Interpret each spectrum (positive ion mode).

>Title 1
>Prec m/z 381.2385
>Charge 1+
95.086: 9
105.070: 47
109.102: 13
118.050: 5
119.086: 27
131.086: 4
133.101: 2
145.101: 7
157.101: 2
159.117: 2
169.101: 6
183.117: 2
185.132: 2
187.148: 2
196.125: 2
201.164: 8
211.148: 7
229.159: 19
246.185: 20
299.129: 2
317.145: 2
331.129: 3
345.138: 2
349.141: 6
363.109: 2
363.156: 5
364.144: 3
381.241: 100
Tentative composition C20H33N2O5+. This ion alone may not settle the call. Retention 3.7 min.

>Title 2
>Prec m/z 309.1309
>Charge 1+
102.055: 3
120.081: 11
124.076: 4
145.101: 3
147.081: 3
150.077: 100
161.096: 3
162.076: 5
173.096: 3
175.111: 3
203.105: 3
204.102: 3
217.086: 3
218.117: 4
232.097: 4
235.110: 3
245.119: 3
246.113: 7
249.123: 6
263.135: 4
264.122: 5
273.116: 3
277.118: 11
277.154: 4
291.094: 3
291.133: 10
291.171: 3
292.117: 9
Peaks explained: 162.076 C6H12NO4+, 120.081 C8H10N+. Likely formula C12H16N6O4 ([M+H]+, ion C12H17N6O4+). Retention 3.8 min.

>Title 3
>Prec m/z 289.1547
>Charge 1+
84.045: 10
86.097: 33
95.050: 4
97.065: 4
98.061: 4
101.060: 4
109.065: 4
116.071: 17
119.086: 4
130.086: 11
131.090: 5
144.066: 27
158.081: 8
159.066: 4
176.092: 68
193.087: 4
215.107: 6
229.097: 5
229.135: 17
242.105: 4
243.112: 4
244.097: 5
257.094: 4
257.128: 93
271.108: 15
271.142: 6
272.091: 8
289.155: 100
Precursor loses CH4O to 257.128, C2H4O2 to 229.135. Ion formula C16H21N2O3+; adduct and structure open. This scan alone may not settle the call. Retention 3.7 min.
Chance of each structure for C16H20N2O3 [M+H]+: COC(=O)c1ccc(C)cc1C1=NC(C)(C(C)C)C(=O)N1: 19% | Imazamethabenz methyl (meta), COC(=O)c1cc(C)ccc1C1=NC(C)(C(C)C)C(=O)N1: 14% | other: 67%

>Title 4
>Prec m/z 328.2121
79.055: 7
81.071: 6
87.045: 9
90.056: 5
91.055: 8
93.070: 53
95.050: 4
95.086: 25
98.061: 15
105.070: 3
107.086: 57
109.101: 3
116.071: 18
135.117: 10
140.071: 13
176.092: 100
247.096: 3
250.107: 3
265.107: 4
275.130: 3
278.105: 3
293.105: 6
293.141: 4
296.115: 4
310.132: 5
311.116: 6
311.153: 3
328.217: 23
Fragments: 176.092 C7H14NO4+, 107.086 C8H11+. Tentative composition C17H30NO5+. Retention 4.0 min.

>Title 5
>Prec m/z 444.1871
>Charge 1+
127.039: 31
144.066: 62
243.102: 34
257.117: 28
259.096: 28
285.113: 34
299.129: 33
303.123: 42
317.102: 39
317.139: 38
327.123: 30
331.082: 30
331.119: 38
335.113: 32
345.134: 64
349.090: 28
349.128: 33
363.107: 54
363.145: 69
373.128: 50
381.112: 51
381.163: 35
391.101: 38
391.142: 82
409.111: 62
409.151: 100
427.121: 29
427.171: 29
Precursor loses H2O + NH3 to 409.151. Ion formula C20H30NO10+; adduct and structure open. This scan alone may not settle the call. Retention 3.9 min.

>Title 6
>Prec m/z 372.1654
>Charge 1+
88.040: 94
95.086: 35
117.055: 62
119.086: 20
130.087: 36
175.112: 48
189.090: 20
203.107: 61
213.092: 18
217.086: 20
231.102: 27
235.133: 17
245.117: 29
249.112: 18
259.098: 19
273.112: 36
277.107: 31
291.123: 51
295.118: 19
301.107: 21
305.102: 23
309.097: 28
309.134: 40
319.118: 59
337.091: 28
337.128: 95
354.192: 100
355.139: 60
Precursor loses NH3 to 355.139, H2O + NH3 to 337.128. Peaks explained: 337.128 C17H21O7+, 117.055 C5H9O3+. Ion formula C17H26NO8+; adduct and structure open. Retention 3.9 min.

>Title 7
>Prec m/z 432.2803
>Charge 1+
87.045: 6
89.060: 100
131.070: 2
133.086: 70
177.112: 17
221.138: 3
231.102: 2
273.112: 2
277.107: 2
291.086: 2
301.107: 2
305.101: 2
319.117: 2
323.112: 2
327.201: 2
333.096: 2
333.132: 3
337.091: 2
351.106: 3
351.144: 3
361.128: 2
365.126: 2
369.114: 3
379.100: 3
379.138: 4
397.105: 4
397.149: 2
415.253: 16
Main product ions: 177.112 C8H17O4+, 133.086 C6H13O3+, 89.060 C4H9O2+. [M+NH4]+ of C18H38O10, probably Nonaethylene glycol, OCCOCCOCCOCCOCCOCCOCCOCCOCCO. Class: Organooxygen compounds. Retention 3.8 min.
Chance of each structure for C18H38O10 [M+NH4]+: Nonaethylene glycol, OCCOCCOCCOCCOCCOCCOCCOCCOCCO: 86% | other: 14%

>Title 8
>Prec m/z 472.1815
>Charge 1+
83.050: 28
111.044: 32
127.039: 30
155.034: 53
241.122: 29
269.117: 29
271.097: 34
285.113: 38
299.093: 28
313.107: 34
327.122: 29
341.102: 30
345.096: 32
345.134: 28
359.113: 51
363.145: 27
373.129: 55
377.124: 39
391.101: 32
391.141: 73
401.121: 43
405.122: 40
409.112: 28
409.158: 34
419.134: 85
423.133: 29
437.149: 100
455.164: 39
Peaks explained: 419.134 C21H23O9+, 391.141 C20H23O8+. Ion formula C21H30NO11+; adduct and structure open. Retention 3.8 min.

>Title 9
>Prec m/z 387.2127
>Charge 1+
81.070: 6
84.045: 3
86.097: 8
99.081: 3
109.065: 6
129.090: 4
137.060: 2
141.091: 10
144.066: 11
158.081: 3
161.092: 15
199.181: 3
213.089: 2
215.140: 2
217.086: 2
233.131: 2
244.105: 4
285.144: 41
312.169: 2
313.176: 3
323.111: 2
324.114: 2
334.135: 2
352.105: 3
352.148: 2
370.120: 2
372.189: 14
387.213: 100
Small ions: 161.092 C6H13N2O3+, 144.066 C6H10NO3+, 86.097 C5H12N+. Often a marker: 86.097 (leucine or isoleucine immonium); isomers are possible. Tentative formulas, best first: C18H31N2O7+, score 0.47. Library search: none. Retention 3.7 min.

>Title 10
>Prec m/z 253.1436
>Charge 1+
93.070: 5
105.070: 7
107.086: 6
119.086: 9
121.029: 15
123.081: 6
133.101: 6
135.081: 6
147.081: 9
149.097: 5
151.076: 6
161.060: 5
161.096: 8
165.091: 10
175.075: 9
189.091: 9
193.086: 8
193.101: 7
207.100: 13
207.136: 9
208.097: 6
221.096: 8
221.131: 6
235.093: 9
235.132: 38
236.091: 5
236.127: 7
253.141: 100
Precursor loses C6H10O4 to 107.086. Small ions: 123.081 C8H11O+, 119.086 C9H11+, 105.070 C8H9+. No confident formula. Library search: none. Retention 3.9 min.

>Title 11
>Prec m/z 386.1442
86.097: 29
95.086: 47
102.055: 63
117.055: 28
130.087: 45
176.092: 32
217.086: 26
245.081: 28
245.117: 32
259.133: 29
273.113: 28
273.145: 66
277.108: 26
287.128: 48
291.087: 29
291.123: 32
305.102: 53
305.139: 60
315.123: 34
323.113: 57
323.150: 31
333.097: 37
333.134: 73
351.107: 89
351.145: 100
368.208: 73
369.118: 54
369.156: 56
Precursor loses NH3 to 369.118, H2O + NH3 to 351.107. Ion formula C17H24NO9+; adduct and structure open. Retention 4.1 min.

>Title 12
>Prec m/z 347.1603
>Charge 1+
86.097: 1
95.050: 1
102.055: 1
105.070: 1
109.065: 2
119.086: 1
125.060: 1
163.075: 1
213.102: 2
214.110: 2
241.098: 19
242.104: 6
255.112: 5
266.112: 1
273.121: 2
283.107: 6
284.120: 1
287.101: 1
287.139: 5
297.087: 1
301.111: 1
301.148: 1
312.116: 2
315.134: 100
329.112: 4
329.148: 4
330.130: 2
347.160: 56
Precursor loses CH4O to 315.134. Peaks explained: 315.134 C17H19N2O4+, 241.098 C14H13N2O2+. [M+H]+ of C18H22N2O5; a weak lead is COc1cc(-c2nc3c(n2O)C(=O)CC(C)(C)C3)cc(OC)c1OC or something close to it. Retention 3.8 min.

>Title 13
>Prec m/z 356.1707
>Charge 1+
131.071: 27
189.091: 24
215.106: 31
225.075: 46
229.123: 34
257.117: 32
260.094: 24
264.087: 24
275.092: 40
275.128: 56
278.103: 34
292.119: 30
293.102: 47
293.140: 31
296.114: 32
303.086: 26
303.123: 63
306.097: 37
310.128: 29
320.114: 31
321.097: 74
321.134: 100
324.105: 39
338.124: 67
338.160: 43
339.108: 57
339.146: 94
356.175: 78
Precursor loses NH3 to 339.146, H2O + NH3 to 321.134. Small ions: 131.071 C6H11O3+. No confident formula. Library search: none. Retention 3.8 min.

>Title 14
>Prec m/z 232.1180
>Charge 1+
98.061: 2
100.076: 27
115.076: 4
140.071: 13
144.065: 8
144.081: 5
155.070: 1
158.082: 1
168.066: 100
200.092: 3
Precursor loses C5H8O4 to 100.076. Fragment formulas: 168.066 C8H10NO3+, 144.065 C6H10NO3+, 140.071 C7H10NO2+, 115.076 C6H11O2+, 100.076 C5H10NO+. Likely formula C10H17NO5 ([M+H]+, ion C10H18NO5+). Retention 3.9 min.

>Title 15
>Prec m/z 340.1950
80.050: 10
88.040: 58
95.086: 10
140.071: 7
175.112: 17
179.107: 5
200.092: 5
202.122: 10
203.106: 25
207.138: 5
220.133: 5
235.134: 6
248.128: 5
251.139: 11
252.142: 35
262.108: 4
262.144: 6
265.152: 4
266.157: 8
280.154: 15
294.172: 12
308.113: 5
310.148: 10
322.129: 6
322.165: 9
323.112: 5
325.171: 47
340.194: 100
Small ions: 95.086 C7H11+, 88.040 C3H6NO2+, 80.050 C5H6N+. Tentative formulas, best first: C18H30NO3S+, score 0.44. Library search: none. Retention 4.1 min.

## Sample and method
Source given for the study: environmental samples
Mass spectrometer: Q Exactive
Preparation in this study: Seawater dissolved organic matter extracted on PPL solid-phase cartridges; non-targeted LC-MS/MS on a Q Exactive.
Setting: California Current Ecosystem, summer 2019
Extract: PPL solid-phase extraction
Material: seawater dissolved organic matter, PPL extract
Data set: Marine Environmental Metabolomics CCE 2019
